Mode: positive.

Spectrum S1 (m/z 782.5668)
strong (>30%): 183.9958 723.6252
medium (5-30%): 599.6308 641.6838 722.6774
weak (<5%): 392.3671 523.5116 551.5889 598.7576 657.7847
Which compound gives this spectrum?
Ion formula probably C44H81NO8P+. RT = 67.2 min

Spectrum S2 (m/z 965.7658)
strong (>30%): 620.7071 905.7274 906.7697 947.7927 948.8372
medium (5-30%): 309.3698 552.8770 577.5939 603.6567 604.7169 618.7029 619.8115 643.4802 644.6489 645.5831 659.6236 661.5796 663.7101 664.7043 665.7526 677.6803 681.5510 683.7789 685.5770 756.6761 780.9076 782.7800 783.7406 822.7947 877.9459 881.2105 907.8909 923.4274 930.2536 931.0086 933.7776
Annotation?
Ion formula probably C56H106N2O8P+. This scan alone may not settle the call. RT = 67.3 min

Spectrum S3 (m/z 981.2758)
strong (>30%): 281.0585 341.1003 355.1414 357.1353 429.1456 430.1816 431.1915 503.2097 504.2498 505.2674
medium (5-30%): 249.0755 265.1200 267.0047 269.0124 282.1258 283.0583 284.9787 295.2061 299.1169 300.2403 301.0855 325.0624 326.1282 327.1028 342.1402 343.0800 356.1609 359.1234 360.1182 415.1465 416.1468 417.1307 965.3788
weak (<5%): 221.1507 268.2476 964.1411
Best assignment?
Reads as siloxane background ion. This scan alone may not settle the call. Estimated probability 0.93. RT = 67.4 min

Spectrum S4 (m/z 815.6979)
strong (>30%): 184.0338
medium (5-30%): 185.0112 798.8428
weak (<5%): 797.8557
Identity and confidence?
Ion formula probably C47H96N2O6P+. Some main peaks are unassigned, so the spectrum may be mixed. RT = 67.6 min

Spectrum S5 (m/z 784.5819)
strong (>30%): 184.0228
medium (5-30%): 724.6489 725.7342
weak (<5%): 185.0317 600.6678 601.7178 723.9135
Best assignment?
Probably PC 36:3, C44H82NO8P, as [M+H]+. Estimated probability 0.72. RT = 67.6 min.
Peak assignments: 184.0228 = C7H6NO5+

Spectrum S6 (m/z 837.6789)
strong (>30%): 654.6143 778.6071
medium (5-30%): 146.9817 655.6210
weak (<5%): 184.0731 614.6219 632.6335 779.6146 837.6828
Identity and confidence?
Probably SM 42:1;O2, C47H95N2O6P, as [M+Na]+. Estimated probability 0.82. RT = 67.7 min.
Peak assignments: 837.6828 = precursor; 778.6071 = C44H86NNaO6P+; 146.9817 = C2H5NaO4P+

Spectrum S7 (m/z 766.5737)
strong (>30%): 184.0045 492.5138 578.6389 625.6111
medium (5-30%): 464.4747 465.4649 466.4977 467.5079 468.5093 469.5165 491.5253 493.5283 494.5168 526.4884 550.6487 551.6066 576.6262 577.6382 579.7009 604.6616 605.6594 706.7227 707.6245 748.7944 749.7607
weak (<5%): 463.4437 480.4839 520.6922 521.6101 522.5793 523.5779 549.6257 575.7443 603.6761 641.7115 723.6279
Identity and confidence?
Ion formula probably C44H81NO7P+. RT = 67.8 min

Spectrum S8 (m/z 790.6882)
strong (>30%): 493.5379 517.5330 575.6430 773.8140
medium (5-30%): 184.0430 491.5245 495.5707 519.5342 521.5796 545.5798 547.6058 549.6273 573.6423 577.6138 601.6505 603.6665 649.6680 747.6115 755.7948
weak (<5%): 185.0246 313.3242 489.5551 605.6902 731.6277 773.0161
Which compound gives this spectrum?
The ion is C49H92NO6+. This scan alone may not settle the call. RT = 67.9 min

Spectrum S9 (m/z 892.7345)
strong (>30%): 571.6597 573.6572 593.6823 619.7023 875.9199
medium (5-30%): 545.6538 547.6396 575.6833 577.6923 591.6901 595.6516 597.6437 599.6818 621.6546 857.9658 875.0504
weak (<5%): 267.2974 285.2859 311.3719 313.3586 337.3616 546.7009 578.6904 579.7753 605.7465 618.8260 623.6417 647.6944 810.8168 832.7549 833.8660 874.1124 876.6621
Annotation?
Ion formula probably C57H98NO6+. RT = 68.1 min

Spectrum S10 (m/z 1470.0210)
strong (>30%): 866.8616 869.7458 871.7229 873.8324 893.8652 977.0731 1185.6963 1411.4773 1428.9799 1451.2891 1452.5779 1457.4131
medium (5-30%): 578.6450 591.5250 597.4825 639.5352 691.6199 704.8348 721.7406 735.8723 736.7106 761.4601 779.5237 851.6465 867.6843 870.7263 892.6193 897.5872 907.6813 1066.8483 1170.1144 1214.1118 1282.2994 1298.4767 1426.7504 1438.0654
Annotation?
Ion formula probably C82H148N2NaO14P2+. Another ion of the same compound would help confirm this. Some main peaks are unassigned, so the spectrum may be mixed. RT = 68.1 min

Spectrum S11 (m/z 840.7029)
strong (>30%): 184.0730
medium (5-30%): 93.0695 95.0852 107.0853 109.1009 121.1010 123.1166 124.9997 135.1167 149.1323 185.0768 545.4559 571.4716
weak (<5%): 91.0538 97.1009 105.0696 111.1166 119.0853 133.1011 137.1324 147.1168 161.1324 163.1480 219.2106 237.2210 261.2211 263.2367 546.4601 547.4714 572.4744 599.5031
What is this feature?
Low-mass fragments fit 149.1323 C11H17+, 135.1167 C10H15+, 123.1166 C9H15+, 121.1010 C9H13+, 109.1009 C8H13+, 107.0853 C8H11+, 95.0852 C7H11+, 93.0695 C7H9+. RT = 68.1 min

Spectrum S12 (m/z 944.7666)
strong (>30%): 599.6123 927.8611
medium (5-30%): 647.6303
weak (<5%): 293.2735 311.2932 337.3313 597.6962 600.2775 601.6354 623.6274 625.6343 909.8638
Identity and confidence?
Ion formula probably C61H102NO6+. RT = 68.7 min.
Peak assignments: 647.6303 = C43H83O3+; 599.6123 = C42H79O+

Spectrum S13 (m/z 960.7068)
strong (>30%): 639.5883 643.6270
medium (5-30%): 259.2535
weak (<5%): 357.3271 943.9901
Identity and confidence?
Ion formula probably C63H94NO6+. This scan alone may not settle the call. Estimated probability 0.71. RT = 68.7 min.
Peak assignments: 643.6270 = C43H81NO2+•

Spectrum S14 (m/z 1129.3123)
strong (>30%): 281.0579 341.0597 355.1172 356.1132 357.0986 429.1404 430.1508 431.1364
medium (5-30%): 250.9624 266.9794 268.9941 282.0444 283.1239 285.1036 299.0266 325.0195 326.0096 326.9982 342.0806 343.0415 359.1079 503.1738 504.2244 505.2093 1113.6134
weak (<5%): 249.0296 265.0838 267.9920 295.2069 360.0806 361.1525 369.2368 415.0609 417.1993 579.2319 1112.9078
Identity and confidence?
Reads as siloxane background ion. This scan alone may not settle the call. Estimated probability 0.93. RT = 68.9 min

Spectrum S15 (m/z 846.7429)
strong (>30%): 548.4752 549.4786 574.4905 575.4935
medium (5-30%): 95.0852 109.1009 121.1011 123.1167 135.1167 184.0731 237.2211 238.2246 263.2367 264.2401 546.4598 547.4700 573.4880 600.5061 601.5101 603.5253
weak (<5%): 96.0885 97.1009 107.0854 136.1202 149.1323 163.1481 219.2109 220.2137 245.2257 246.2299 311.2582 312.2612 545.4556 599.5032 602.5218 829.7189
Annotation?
Ion formula probably C53H98NO6+. What was isolated is the M+2 isotope of that ion. RT = 68.9 min

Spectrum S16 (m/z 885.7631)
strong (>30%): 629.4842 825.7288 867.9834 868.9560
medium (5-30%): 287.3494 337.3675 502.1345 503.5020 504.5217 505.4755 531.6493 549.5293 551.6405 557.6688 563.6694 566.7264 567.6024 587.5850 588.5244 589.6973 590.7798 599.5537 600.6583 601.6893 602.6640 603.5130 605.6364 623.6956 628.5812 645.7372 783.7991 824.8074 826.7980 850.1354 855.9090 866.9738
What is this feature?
Ion formula probably C55H101N2O6+. Another ion of the same compound would help confirm this. RT = 69.0 min

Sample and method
Species: Papio anubis
Instrument: LTQ Orbitrap Velos (Thermo Scientific)
Study design: Study of how moderate maternal nutrient restriction causing intrauterine growth restriction affects fetal baboon cardiac tissue. Lipidomics of fetal heart tissue was done, with fetuses from control-fed or 70% diet-restricted mothers.
Sample metadata: material: fetal cardiac tissue
Title: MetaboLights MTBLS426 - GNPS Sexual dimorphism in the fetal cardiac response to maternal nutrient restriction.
Keywords: Papio anubis
MassIVE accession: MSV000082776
